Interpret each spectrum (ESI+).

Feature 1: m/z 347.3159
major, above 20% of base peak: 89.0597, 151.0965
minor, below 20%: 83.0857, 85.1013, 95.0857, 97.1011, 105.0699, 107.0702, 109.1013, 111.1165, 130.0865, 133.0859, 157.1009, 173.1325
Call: Likely 2-[2-(2-tetradecoxyethoxy)ethoxy]ethanol, CCCCCCCCCCCCCCOCCOCCOCCO or a close isomer (C20H42O4, [M+H]+). Class: Organooxygen compounds. Elutes at 683 s.
Ranked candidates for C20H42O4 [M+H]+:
2-[2-(2-tetradecoxyethoxy)ethoxy]ethanol, CCCCCCCCCCCCCCOCCOCCOCCO (0.72)
none of these (0.28)
Assigned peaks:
151.0965 C6H15O4+
107.0702 C4H11O3+
85.1013 C6H13+

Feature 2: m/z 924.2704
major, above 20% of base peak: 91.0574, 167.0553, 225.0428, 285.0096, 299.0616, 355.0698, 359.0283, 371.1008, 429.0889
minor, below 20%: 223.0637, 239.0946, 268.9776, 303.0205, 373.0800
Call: Reads as siloxane background ion. Elutes at 684 s.

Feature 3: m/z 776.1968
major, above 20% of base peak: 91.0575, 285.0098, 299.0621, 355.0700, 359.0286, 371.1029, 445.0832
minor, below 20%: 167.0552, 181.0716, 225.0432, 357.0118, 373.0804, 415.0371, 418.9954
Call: Reads as siloxane background ion. Elutes at 687 s.

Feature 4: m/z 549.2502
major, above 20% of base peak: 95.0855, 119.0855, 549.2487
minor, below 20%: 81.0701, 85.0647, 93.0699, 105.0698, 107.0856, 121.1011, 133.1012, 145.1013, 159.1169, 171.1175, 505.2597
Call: Tentative composition C33H33N4O4+. This scan alone may not settle the call. Elutes at 688 s.
Assigned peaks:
549.2487 C33H33N4O4+ precursor
505.2597 C32H33N4O2+
171.1175 C13H15+
159.1169 C12H15+
145.1013 C11H13+
133.1012 C10H13+
119.0855 C9H11+
107.0856 C8H11+
105.0698 C8H9+
95.0855 C7H11+
93.0699 C7H9+
85.0647 C5H9O+
81.0701 C6H9+

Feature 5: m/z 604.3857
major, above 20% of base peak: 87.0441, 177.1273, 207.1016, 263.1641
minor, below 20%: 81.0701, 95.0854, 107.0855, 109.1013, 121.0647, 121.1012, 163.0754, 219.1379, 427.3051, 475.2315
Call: [M+NH4]+ of C34H50O8, probably Cc1cc(CCC(=O)OCCOCCOCCOC(=O)CCc2cc(C)c(O)c(C(C)(C)C)c2)cc(C(C)(C)C)c1O. Elutes at 689 s.
Ranked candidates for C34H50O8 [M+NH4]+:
Cc1cc(CCC(=O)OCCOCCOCCOC(=O)CCc2cc(C)c(O)c(C(C)(C)C)c2)cc(C(C)(C)C)c1O (0.82)
none of these (0.18)
Assigned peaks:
263.1641 C16H23O3+
219.1379 C14H19O2+
207.1016 C12H15O3+
177.1273 C12H17O+
163.0754 C10H11O2+
121.0647 C8H9O+
109.1013 C8H13+
107.0855 C8H11+
95.0854 C7H11+
87.0441 C4H7O2+
81.0701 C6H9+

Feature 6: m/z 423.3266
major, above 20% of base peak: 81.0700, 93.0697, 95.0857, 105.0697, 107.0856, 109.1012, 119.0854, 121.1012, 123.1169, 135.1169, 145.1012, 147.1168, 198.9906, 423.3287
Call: Small ions: 147.1168 C11H15+, 145.1012 C11H13+, 135.1169 C10H15+, 123.1169 C9H15+, 119.0854 C9H11+, 109.1012 C8H13+, 107.0856 C8H11+, 105.0697 C8H9+, 95.0857 C7H11+, 93.0697 C7H9+, 81.0700 C6H9+. No confident formula. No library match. Elutes at 690 s.

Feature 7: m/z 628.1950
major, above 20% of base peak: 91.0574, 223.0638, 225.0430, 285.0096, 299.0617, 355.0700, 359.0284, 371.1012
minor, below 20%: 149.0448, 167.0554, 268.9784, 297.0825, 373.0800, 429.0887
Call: Reads as siloxane background ion. Elutes at 693 s.

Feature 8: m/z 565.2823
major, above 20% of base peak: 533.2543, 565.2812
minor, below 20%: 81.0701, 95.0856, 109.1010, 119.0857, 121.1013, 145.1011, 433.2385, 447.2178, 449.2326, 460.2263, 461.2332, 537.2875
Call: Ion C34H37N4O4+, likely [M+H]+ of C34H36N4O4; structure open. Class: Tetrapyrroles and derivatives. Elutes at 695 s.
Ranked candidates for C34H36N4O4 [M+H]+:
C=Cc1c2[nH]c(c1C)C=C1NC(=C3c4[nH]c(c(C)c4C(=O)C3C(=O)OC)C=c3[nH]c(c(C=O)c3CC)=C2)C(CC)C1C (0.16)
C=Cc1c2[nH]c(c1C)C=C1NC(=C3c4[nH]c(c(C)c4C(=O)C3C(=O)OC)C=c3[nH]c(c(C)c3C)=C2)C(CCC=O)C1C (0.09)
C=CC1=C(C)c2cc3nc(c4c5[nH]c(cc6[nH]c(cc1n2)c(C)c6CC)c(C)c5COC4=O)C(CCC(=O)OC)C3C (0.06)
none of these (0.69)
Assigned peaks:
565.2812 C34H37N4O4+ precursor
533.2543 C33H33N4O3+
461.2332 C30H29N4O+
460.2263 C32H30NO2+
449.2326 C29H29N4O+
447.2178 C29H27N4O+
433.2385 C29H29N4+
145.1011 C11H13+
119.0857 C9H11+
109.1010 C8H13+
95.0856 C7H11+
81.0701 C6H9+

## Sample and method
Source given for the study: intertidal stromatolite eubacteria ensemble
Acquired on: Q Exactive
Material: pool water (dissolved organic matter)
Method: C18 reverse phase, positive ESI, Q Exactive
Setting: stromatolite barrage pool
Site: S10
Project: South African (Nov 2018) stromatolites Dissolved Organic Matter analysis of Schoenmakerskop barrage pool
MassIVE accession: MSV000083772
